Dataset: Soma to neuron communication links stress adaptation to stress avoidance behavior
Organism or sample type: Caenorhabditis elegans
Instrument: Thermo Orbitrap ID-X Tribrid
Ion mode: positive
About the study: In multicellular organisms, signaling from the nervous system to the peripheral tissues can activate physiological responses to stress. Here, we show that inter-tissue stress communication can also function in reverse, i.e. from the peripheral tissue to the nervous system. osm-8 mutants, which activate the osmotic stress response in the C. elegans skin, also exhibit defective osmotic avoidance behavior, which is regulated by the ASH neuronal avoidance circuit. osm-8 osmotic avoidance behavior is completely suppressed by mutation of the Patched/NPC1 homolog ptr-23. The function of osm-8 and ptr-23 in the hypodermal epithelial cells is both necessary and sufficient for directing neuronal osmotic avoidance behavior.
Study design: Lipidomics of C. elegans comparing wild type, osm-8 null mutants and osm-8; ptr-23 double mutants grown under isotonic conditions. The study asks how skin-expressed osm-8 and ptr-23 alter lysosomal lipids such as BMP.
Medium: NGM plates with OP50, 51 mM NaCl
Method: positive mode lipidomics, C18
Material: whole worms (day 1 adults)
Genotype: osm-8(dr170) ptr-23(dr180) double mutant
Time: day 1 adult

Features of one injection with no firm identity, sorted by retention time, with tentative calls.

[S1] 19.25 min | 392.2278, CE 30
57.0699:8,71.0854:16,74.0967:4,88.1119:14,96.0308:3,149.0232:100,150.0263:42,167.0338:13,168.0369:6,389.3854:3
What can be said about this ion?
Tentative composition C18H34NO8+. This ion alone may not settle the call. Confidence 0.69. The spectrum may be mixed.
Peak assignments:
m/z 167.0338 C8H7O4+
m/z 149.0232 C8H5O3+
m/z 88.1119 C5H14N+
m/z 74.0967 C4H12N+
m/z 71.0854 C5H11+
m/z 57.0699 C4H9+

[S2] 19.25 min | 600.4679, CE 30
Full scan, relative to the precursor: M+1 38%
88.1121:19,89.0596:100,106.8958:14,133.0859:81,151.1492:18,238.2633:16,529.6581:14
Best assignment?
[M+NH4]+ of C30H62O10; a weak lead is Polidocanol, CCCCCCCCCCCCOCCOCCOCCOCCOCCOCCOCCOCCOCCO or something close to it. Confidence 0.67.
Ranked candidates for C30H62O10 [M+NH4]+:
Polidocanol, CCCCCCCCCCCCOCCOCCOCCOCCOCCOCCOCCOCCOCCO: 0.67
something else: 0.33
Peak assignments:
m/z 133.0859 C6H13O3+
m/z 89.0596 C4H9O2+

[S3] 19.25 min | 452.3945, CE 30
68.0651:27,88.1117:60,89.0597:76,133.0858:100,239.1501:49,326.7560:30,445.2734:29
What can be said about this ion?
Tentative composition C24H54NO6+. Confidence 0.80. The spectrum may be mixed.

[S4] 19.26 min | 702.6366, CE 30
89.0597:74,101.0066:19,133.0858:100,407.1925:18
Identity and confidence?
Tentative composition C43H85NNaO4+. This ion alone may not settle the call. Confidence 0.70. The spectrum may be mixed.

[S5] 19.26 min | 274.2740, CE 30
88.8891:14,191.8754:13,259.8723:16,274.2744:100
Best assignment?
Tentative composition C16H36NO2+. The spectrum may be mixed.

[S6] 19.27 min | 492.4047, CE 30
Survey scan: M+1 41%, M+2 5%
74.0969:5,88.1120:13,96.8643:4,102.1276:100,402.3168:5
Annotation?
Tentative composition C30H54NO4+. Confidence 0.80.

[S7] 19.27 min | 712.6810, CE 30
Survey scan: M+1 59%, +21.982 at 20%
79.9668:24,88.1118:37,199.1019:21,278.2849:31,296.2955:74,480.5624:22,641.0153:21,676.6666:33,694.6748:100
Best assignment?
Tentative composition C44H90NO5+.

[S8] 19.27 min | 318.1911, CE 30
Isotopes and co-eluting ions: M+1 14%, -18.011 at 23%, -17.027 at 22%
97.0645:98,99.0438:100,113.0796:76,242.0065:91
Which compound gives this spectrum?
Tentative composition C15H28NO6+. Confidence 0.71.
Ranked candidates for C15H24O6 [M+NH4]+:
C=CC(=O)OCCOCC(C)(C)COCCOC(=O)C=C: 0.15
something else: 0.85
Peak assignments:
m/z 99.0438 C5H7O2+
m/z 97.0645 C6H9O+

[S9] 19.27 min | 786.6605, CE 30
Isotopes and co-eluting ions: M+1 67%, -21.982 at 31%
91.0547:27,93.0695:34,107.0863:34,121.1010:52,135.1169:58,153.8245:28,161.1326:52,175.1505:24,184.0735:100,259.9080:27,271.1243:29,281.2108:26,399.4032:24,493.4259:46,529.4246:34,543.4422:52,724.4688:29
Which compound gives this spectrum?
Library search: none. Formula: undetermined. Fragments with one fitting formula: 161.1326 C12H17+, 135.1169 C10H15+, 121.1010 C9H13+, 93.0695 C7H9+.

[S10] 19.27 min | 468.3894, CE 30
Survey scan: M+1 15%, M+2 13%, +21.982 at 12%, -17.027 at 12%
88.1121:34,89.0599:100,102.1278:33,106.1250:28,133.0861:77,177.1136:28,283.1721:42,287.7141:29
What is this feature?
Tentative composition C24H54NO7+. Confidence 0.77.

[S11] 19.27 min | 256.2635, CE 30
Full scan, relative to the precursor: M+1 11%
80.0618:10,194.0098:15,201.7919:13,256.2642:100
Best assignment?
Tentative composition C16H34NO+. May be an in-source fragment.

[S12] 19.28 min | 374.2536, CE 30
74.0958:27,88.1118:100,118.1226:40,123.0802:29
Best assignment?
Tentative composition C19H36NO6+. Confidence 0.89. The spectrum may be mixed.
Peak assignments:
m/z 123.0802 C8H11O+
m/z 118.1226 C6H16NO+
m/z 88.1118 C5H14N+
m/z 74.0958 C4H12N+

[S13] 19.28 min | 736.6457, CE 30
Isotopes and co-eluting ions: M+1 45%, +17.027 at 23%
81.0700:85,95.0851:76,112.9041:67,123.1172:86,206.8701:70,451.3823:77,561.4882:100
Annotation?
Tentative composition C45H86NO6+. Confidence 0.57.
Peak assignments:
m/z 561.4882 C36H65O4+ (loss of C9H21NO2)
m/z 123.1172 C9H15+
m/z 95.0851 C7H11+
m/z 81.0700 C6H9+

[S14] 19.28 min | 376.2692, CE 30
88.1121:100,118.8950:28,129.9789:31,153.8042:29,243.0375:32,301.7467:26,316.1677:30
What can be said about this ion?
Tentative composition C19H38NO6+. A better scan would help confirm this. Some main peaks are unassigned, so the spectrum may be mixed. The spectrum may be mixed.

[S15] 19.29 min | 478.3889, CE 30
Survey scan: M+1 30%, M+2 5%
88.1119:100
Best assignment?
Tentative composition C29H52NO4+. Confidence 0.73.
Peak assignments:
m/z 88.1119 C5H14N+
